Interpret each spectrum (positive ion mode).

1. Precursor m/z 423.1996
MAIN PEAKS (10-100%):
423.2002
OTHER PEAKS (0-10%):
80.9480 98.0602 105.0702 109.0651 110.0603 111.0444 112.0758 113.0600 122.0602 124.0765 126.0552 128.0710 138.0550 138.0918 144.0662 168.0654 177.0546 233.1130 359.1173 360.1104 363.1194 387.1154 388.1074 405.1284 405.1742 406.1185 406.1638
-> Low-mass fragments fit 168.0654 C8H10NO3+, 144.0662 C6H10NO3+, 138.0918 C8H12NO+, 138.0550 C7H8NO2+, 128.0710 C6H10NO2+, 126.0552 C6H8NO2+, 122.0602 C7H8NO+, 113.0600 C6H9O2+, 112.0758 C6H10NO+, 111.0444 C6H7O2+, 110.0603 C6H8NO+, 109.0651 C7H9O+, 105.0702 C8H9+, 98.0602 C5H8NO+. No formula scored well. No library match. Retention time: 0.8 min.

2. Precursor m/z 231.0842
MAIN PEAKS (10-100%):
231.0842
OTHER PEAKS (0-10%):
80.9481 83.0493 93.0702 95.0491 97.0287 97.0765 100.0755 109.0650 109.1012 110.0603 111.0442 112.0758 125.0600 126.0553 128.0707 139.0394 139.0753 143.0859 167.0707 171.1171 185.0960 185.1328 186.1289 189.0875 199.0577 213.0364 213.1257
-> Ion formula probably C8H16NaO6+. A better scan would help confirm this. Retention time: 0.8 min.

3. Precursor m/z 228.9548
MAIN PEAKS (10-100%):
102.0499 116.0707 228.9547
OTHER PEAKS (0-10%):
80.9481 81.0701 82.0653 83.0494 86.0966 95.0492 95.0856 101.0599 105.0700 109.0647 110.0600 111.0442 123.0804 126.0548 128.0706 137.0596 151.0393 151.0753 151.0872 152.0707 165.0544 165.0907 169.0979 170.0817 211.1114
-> No formula scored well. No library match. Retention time: 0.8 min.

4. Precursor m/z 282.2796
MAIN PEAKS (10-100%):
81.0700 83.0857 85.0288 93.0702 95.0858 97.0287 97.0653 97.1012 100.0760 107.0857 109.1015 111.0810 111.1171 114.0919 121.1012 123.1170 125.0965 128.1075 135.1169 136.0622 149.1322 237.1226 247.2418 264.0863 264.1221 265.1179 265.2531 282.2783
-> A weak lead: FA 18:1 amide, C18H35NO, [M+H]+. Retention time: 0.8 min.
Annotated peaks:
282.2783: C18H36NO+ (precursor)
265.2531: C18H33O+ (loss of NH3)
247.2418: C18H31+ (loss of H2O + NH3)
149.1322: C11H17+ (loss of C7H19NO)
135.1169: C10H15+ (loss of C8H21NO)
128.1075: C7H14NO+ (loss of C11H22)
125.0965: C8H13O+ (loss of C10H23N)
123.1170: C9H15+ (loss of C9H21NO)
121.1012: C9H13+ (loss of C9H23NO)
114.0919: C6H12NO+ (loss of C12H24)
111.1171: C8H15+ (loss of C10H21NO)
111.0810: C7H11O+ (loss of C11H25N)
109.1015: C8H13+ (loss of C10H23NO)
107.0857: C8H11+ (loss of C10H25NO)
100.0760: C5H10NO+ (loss of C13H26)
97.1012: C7H13+ (loss of C11H23NO)
97.0653: C6H9O+ (loss of C12H27N)
95.0858: C7H11+ (loss of C11H25NO)
93.0702: C7H9+ (loss of C11H27NO)
83.0857: C6H11+ (loss of C12H25NO)
81.0700: C6H9+

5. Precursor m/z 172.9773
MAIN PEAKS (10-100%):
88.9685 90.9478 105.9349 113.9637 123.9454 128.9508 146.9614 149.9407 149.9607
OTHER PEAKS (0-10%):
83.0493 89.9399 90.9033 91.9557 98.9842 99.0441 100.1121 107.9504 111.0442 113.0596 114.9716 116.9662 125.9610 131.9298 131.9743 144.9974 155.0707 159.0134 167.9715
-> Likely inorganic or metal-containing ion. Retention time: 0.8 min.

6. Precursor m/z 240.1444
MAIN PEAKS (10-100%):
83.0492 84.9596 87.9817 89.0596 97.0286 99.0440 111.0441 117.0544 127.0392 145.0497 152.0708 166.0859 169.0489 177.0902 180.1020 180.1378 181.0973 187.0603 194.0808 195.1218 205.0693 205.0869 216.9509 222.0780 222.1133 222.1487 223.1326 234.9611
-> Ion formula probably C9H22NO6+. This spectrum alone may not be enough to confirm it. Retention time: 0.9 min.

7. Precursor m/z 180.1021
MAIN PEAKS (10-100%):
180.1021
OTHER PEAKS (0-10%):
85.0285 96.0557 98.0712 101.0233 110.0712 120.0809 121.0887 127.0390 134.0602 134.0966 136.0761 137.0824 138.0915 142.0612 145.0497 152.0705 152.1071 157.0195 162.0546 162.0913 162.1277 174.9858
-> Losses from the precursor: H2O to 162.0913, C2H4 to 152.0705, C2H6O to 134.0602, C2H4O2 to 120.0809. Ranked ion formulas (unconfirmed): C10H14NO2+ (52% of fragment height). The first would be C10H13NO2 as [M+H]+. Under C10H14NO2+: fragment formulas: 162.0913 C10H12NO+, 152.1071 C9H14NO+, 152.0705 C8H10NO2+, 138.0915 C8H12NO+, 136.0761 C8H10NO+, 134.0966 C9H12N+, 134.0602 C8H8NO+, 120.0809 C8H10N+, 85.0285 C4H5O2+. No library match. Retention time: 0.9 min.

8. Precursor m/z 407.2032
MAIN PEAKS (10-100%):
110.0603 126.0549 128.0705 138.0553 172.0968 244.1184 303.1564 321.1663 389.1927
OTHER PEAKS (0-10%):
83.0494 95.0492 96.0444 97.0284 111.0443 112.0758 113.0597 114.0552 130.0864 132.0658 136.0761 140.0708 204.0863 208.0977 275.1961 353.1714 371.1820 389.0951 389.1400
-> Losses from the precursor: H2O to 389.1927. Ranked ion formulas (unconfirmed): C17H31N2O9+ (87% of fragment height). The first would be C17H30N2O9 as [M+H]+. Under C17H31N2O9+: assigned ions: 389.1927 C17H29N2O8+, 371.1820 C17H27N2O7+, 353.1714 C17H25N2O6+, 321.1663 C13H25N2O7+, 275.1961 C13H27N2O4+, 244.1184 C11H18NO5+, 208.0977 C11H14NO3+, 204.0863 C8H14NO5+, 172.0968 C8H14NO3+, 140.0708 C7H10NO2+, 138.0553 C7H8NO2+, 136.0761 C8H10NO+, 132.0658 C5H10NO3+, 130.0864 C6H12NO2+, 128.0705 C6H10NO2+, 126.0549 C6H8NO2+, 114.0552 C5H8NO2+, 113.0597 C6H9O2+, 112.0758 C6H10NO+, 111.0443 C6H7O2+, 110.0603 C6H8NO+, 97.0284 C5H5O2+, 96.0444 C5H6NO+, 95.0492 C6H7O+, 83.0494 C5H7O+. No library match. Retention time: 0.9 min.

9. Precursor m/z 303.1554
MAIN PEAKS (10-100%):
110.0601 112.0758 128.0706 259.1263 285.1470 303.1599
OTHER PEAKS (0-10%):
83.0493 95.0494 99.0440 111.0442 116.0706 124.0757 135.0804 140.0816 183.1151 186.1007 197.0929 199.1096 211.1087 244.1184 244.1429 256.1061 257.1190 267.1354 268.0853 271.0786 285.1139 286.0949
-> Losses from the precursor: 2 H2O to 267.1354. Ranked ion formulas (unconfirmed): C13H23N2O6+ (51% of fragment height). The first would be C13H22N2O6 as [M+H]+. Under C13H23N2O6+: peaks explained: 244.1184 C11H18NO5+, 211.1087 C10H15N2O3+, 197.0929 C9H13N2O3+, 135.0804 C9H11O+, 128.0706 C6H10NO2+, 124.0757 C7H10NO+, 116.0706 C5H10NO2+, 112.0758 C6H10NO+, 111.0442 C6H7O2+, 110.0601 C6H8NO+, 99.0440 C5H7O2+, 95.0494 C6H7O+, 83.0493 C5H7O+. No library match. Retention time: 0.9 min.

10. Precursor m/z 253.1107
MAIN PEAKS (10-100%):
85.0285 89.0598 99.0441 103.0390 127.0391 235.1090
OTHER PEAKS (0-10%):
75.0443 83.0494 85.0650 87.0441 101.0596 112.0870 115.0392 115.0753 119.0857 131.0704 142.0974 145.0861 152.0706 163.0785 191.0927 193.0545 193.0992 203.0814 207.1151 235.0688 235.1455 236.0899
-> Low-mass fragments fit 145.0861 C7H13O3+, 142.0974 C6H12N3O+, 131.0704 C6H11O3+, 115.0753 C6H11O2+, 112.0870 C5H10N3+, 103.0390 C4H7O3+, 89.0598 C4H9O2+, 85.0650 C5H9O+. Ranked ion formulas (unconfirmed): C10H21O5S+ (72% of fragment height). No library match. Retention time: 0.9 min.

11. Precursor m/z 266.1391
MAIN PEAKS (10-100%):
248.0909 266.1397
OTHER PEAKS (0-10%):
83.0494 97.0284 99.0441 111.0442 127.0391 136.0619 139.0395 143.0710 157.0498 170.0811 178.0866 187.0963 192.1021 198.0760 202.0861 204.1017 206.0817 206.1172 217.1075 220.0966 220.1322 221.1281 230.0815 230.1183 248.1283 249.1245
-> The ion is C14H20NO4+. Retention time: 0.9 min.
Annotated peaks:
266.1397: C14H20NO4+ (precursor)
248.1283: C14H18NO3+ (loss of H2O)
230.1183: C14H16NO2+ (loss of 2 H2O)
220.0966: C12H14NO3+ (loss of C2H6O)
206.1172: C12H16NO2+ (loss of C2H4O2)
206.0817: C11H12NO3+ (loss of C3H8O)
204.1017: C12H14NO2+ (loss of C2H6O2)
202.0861: C12H12NO2+ (loss of C2H8O2)
198.0760: C9H12NO4+ (loss of C5H8)
192.1021: C11H14NO2+ (loss of C3H6O2)
187.0963: C9H15O4+ (loss of C5H5N)
178.0866: C10H12NO2+ (loss of C4H8O2)
170.0811: C8H12NO3+ (loss of C6H8O)
157.0498: C7H9O4+ (loss of C7H11N)
143.0710: C7H11O3+ (loss of C7H9NO)
139.0395: C7H7O3+ (loss of C7H13NO)
127.0391: C6H7O3+ (loss of C8H13NO)
111.0442: C6H7O2+ (loss of C8H13NO2)
99.0441: C5H7O2+ (loss of C9H13NO2)
97.0284: C5H5O2+ (loss of C9H15NO2)
83.0494: C5H7O+ (loss of C9H13NO3)

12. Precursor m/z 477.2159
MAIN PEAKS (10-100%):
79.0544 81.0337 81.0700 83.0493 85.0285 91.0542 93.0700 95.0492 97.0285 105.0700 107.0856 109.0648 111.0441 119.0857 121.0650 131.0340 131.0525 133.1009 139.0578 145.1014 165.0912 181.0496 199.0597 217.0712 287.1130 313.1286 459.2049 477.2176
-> Losses from the precursor: H2O to 459.2049. Ranked ion formulas (unconfirmed): C22H39O7P2+ (100% of fragment height); C22H37O9S+ (100% of fragment height). The first would be C22H38O7P2 as [M+H]+. Under C22H39O7P2+: peaks explained: 459.2049 C22H37O6P2+, 181.0496 C9H9O4+, 165.0912 C10H13O2+, 145.1014 C11H13+, 133.1009 C10H13+, 131.0340 C5H7O4+, 121.0650 C8H9O+, 119.0857 C9H11+, 111.0441 C6H7O2+, 109.0648 C7H9O+, 107.0856 C8H11+, 105.0700 C8H9+, 97.0285 C5H5O2+, 95.0492 C6H7O+, 93.0700 C7H9+, 91.0542 C7H7+, 85.0285 C4H5O2+, 83.0493 C5H7O+, 81.0700 C6H9+, 81.0337 C5H5O+, 79.0544 C6H7+. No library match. Retention time: 1.0 min.

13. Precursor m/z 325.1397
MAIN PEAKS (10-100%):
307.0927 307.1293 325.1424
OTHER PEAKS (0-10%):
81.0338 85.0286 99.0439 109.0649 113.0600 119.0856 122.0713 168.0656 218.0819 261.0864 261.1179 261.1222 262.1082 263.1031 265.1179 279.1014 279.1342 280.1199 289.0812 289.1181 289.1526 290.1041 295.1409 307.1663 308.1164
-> Losses from the precursor: H2O to 307.1293, 2 H2O to 289.1181, CH2O2 to 279.1342, C2H4O2 to 265.1179. Low-mass fragments fit 168.0656 C8H10NO3+, 122.0713 C6H8N3+, 119.0856 C9H11+, 113.0600 C6H9O2+, 109.0649 C7H9O+, 99.0439 C5H7O2+, 85.0286 C4H5O2+, 81.0338 C5H5O+. No formula scored well. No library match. Retention time: 1.0 min.

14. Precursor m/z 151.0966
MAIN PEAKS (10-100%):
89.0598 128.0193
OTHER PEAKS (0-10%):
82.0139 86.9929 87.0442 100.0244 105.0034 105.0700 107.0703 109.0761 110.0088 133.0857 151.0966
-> [M+H]+ of C6H14O4, probably Triethylene glycol, OCCOCCOCCO. Retention time: 1.0 min.
Candidates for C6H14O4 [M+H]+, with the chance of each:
Triethylene glycol, OCCOCCOCCO, p=0.80
something else, p=0.20
Annotated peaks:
151.0966: C6H15O4+ (precursor)
89.0598: C4H9O2+ (*CCOCCO)

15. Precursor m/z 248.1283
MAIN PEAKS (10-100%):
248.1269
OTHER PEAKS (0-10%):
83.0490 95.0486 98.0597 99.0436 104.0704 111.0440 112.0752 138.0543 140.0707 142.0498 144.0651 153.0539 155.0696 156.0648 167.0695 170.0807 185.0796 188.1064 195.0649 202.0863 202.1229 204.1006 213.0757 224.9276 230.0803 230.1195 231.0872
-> Ion formula probably C14H18NO3+. Retention time: 1.1 min.
Annotated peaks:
248.1269: C14H18NO3+ (precursor)
202.1229: C13H16NO+ (loss of CH2O2)
202.0863: C12H12NO2+ (loss of C2H6O)
188.1064: C12H14NO+ (loss of C2H4O2)
170.0807: C8H12NO3+ (loss of C6H6)
167.0695: C9H11O3+ (loss of C5H7N)
156.0648: C7H10NO3+ (loss of C7H8)
155.0696: C8H11O3+ (loss of C6H7N)
153.0539: C8H9O3+ (loss of C6H9N)
144.0651: C6H10NO3+ (loss of C8H8)
142.0498: C6H8NO3+ (loss of C8H10)
140.0707: C7H10NO2+ (loss of C7H8O)
138.0543: C7H8NO2+ (loss of C7H10O)
112.0752: C6H10NO+ (loss of C8H8O2)
111.0440: C6H7O2+ (loss of C8H11NO)
104.0704: C4H10NO2+ (loss of C10H8O)
99.0436: C5H7O2+ (loss of C9H11NO)
98.0597: C5H8NO+ (loss of C9H10O2)
95.0486: C6H7O+ (loss of C8H11NO2)
83.0490: C5H7O+ (loss of C9H11NO2)

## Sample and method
Source given for the study: environmental samples
MS platform: Q Exactive
Preparation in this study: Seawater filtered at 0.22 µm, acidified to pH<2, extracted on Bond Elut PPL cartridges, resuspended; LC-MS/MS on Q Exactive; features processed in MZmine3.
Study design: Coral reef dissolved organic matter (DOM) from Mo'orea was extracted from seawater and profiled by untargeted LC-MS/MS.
Setting: coral reef, Mo'orea
Method: Q Exactive LC-MS/MS, PPL extract
Material: seawater DOM (PPL extract)
Project: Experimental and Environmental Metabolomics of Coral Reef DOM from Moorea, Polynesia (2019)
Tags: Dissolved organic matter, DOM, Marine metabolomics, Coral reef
